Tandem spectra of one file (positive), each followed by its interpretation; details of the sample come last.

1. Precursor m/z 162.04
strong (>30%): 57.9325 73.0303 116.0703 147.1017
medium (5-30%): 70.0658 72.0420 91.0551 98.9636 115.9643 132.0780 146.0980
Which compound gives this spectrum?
No formula scored well. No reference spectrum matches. Retention time: 17.1 min.

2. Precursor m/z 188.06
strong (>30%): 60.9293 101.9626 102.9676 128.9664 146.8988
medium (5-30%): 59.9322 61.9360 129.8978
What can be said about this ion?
Likely inorganic or metal-containing ion. Retention time: 17.1 min.

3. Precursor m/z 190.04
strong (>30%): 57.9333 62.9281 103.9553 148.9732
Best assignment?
Likely inorganic or metal-containing ion. This scan alone may not settle the call. Retention time: 17.1 min.

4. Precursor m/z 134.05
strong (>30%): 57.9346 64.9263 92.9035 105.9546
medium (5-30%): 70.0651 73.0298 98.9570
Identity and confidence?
Likely inorganic or metal-containing ion. Retention time: 17.1 min.

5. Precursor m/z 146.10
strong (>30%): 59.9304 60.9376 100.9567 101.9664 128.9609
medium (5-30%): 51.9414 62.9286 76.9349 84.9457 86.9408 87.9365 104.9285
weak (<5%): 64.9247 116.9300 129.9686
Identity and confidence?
Likely inorganic or metal-containing ion. Retention time: 17.1 min.

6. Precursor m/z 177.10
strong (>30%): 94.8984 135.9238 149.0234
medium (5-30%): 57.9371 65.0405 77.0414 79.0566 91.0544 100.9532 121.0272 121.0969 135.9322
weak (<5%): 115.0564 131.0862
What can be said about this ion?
No formula scored well. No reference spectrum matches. Retention time: 17.1 min.

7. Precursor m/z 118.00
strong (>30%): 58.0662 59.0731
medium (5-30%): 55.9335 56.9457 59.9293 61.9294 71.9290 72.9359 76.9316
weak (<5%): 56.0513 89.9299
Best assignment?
Likely inorganic or metal-containing ion. This scan alone may not settle the call. Retention time: 17.1 min.

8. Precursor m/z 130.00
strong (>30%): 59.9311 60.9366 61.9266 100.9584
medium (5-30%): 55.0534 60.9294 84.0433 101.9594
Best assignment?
Likely inorganic or metal-containing ion. Retention time: 17.1 min.

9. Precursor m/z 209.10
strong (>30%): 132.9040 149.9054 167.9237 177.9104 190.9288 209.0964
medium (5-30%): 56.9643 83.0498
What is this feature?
Likely inorganic or metal-containing ion. Retention time: 17.1 min.

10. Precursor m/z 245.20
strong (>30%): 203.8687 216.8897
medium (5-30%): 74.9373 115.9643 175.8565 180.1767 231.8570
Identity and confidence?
Likely inorganic or metal-containing ion. Retention time: 17.1 min.

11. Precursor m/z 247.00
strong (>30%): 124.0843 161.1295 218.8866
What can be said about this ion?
Likely inorganic or metal-containing ion. This scan alone may not settle the call. Retention time: 17.1 min.

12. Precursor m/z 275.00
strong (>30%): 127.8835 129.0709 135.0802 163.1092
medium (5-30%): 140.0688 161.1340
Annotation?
Likely inorganic or metal-containing ion. This scan alone may not settle the call. Retention time: 17.1 min.

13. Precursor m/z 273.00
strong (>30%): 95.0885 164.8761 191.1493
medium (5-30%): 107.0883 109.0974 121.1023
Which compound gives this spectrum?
Likely inorganic or metal-containing ion. This scan alone may not settle the call. Retention time: 17.1 min.

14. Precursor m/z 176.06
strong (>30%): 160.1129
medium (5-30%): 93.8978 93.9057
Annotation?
Likely inorganic or metal-containing ion. This scan alone may not settle the call. Retention time: 17.1 min.

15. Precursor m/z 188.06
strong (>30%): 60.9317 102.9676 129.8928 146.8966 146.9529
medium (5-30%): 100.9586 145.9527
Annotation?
Likely inorganic or metal-containing ion. This scan alone may not settle the call. Retention time: 17.1 min.

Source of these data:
Organism: Mus musculus
Acquired on: ABI Sciex 5600 TripleTOF
Preparation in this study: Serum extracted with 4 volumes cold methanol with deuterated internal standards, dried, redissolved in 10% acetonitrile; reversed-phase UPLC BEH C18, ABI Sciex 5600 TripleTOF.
Genotype: Ahr heterozygous (Ahr+/-)
Treatment: none (chow diet)
Material: serum
Sample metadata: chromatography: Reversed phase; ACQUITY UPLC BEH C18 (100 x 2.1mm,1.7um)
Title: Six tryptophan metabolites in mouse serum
